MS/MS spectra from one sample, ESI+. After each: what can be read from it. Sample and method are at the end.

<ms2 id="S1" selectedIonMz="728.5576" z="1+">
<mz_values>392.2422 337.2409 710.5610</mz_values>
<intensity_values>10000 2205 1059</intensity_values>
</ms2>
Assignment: Tentative composition C41H79NO7P+. A better scan would help confirm this. It comes off at 22.1 min.

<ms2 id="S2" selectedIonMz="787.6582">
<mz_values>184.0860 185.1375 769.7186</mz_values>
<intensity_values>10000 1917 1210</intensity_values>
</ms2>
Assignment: Tentative composition C45H90N2O6P+. What was isolated is the M+2 isotope of that ion. It comes off at 22.3 min.

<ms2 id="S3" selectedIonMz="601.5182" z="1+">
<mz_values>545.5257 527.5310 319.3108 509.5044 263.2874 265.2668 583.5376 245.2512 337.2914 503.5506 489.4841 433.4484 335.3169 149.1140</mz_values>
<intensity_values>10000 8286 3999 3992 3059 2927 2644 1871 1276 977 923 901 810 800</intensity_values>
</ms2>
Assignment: Tentative composition C39H69O4+. A better scan would help confirm this. It comes off at 22.5 min.

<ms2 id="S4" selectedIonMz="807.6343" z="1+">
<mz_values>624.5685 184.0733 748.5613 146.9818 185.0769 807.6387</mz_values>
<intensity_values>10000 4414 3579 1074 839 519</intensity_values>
<annotation>"C40H75NNaO2+" "" "C42H80NNaO6P+ (C3H9N lost)" "C2H5NaO4P+" "" "C45H89N2NaO6P+ (precursor)"</annotation>
</ms2>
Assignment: A weak lead: SM 40:2;O2, C45H89N2O6P, [M+Na]+. It comes off at 22.6 min.

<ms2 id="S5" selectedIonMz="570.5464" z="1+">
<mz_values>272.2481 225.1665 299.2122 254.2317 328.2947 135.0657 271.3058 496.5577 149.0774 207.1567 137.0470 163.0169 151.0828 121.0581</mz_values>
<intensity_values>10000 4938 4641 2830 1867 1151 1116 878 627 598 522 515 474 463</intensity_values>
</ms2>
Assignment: Tentative composition C35H72NO4+. A better scan would help confirm this. It comes off at 22.7 min.

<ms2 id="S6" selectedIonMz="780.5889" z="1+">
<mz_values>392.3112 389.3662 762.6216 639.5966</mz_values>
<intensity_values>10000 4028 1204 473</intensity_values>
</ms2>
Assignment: Tentative composition C45H83NO7P+. A better scan would help confirm this. It comes off at 22.8 min.

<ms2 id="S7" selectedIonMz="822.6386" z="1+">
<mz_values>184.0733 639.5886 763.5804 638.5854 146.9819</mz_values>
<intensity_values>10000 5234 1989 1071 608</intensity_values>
<annotation>"C5H15NO4P+" "C47H75+" "" "C43H76NO2+" ""</annotation>
</ms2>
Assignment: A weak lead: PC O-40:5, C48H88NO7P, [M+H]+. It comes off at 22.9 min.

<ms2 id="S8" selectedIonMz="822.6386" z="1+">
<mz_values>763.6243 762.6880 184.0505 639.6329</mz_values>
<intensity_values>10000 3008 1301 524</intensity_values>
<annotation>"C46H86NO5P+•" "" "" ""</annotation>
</ms2>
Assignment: A weak lead: PC O-40:5, C48H88NO7P, [M+H]+. A better scan would help confirm this. It comes off at 22.9 min.

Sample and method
Species: Homo sapiens
Mass spectrometer: LTQ Velos ETD
Study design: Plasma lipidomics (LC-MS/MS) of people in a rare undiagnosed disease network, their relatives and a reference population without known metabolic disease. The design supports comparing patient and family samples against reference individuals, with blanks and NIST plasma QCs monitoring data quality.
Method: LC-MS/MS lipidomics positive mode
Clinical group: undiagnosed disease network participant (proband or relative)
Material: blood plasma
Project: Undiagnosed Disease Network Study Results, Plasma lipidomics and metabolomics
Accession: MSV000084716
